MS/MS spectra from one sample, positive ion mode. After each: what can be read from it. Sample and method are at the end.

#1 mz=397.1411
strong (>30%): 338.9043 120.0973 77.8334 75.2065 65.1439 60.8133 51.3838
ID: The ion is C21H26KO5+. This ion alone may not settle the call. Much of the strong signal is not assigned to this ion. Elutes at 41 s.

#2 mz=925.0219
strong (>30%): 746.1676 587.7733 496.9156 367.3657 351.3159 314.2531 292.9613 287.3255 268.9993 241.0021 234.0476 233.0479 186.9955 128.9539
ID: Probably not a sample metabolite as such: salt cluster ion, C22H33O22Na12+. A better scan would help confirm this. Elutes at 27 s.

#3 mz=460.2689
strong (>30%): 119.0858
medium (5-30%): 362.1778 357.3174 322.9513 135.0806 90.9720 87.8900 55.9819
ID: Ranked ion formulas (unconfirmed): C26H38NO6+ (53% of fragment height). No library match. Elutes at 51 s.

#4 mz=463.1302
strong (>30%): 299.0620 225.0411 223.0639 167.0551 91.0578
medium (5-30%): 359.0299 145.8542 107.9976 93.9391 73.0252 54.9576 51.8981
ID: Tentative composition C23H22F3N2O3S+. Elutes at 51 s.
Annotated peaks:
91.0578 C4H11S+
167.0551 C6H12FO2S+
225.0411 C8H11F2O3S+
359.0299 C17H9F2N2O3S+

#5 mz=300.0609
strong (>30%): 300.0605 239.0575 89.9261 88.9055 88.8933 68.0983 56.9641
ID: Reads as inorganic or metal-containing ion. Elutes at 8 s.

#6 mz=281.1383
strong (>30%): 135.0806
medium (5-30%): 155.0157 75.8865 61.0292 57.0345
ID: Tentative composition C15H21O5+. The spectrum may be mixed. Elutes at 34 s.
Annotated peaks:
57.0345 C3H5O+
61.0292 C2H5O2+
135.0806 C9H11O+

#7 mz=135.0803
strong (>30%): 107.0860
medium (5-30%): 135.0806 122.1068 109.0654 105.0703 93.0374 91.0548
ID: C9H11O+; most likely C9H10O as [M+H]+. No structure assigned. Elutes at 50 s.
Annotated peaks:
91.0548 C7H7+ loss of C2H4O
105.0703 C8H9+ loss of CH2O
107.0860 C8H11+ loss of CO
109.0654 C7H9O+ loss of C2H2
135.0806 C9H11O+ precursor
Ranked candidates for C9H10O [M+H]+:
3,4-Dimethylbenzaldehyde, Cc1ccc(C=O)cc1C, p=15%
2,4-Dimethylbenzaldehyde, Cc1ccc(C=O)c(C)c1, p=7%
3,5-Dimethylbenzaldehyde, Cc1cc(C)cc(C=O)c1, p=4%
something else, p=74%

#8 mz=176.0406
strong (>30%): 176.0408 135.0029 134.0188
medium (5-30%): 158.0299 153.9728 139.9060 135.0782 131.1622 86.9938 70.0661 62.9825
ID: No confident formula. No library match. The spectrum may be mixed. Elutes at 12 s.

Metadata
Sample origin: Homo sapiens
Mass spectrometer: Thermo Scientific Q Exactive Orbitrap
Study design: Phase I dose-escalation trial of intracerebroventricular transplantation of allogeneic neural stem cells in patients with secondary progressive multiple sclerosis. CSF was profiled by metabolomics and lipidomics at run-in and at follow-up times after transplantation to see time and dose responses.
Run details: time: run-in end (before transplantation); treatment: intracerebroventricular transplantation of allogeneic neural stem cells; method: lipidomics positive mode; material: cerebrospinal fluid; clinical group: secondary progressive multiple sclerosis
Dataset: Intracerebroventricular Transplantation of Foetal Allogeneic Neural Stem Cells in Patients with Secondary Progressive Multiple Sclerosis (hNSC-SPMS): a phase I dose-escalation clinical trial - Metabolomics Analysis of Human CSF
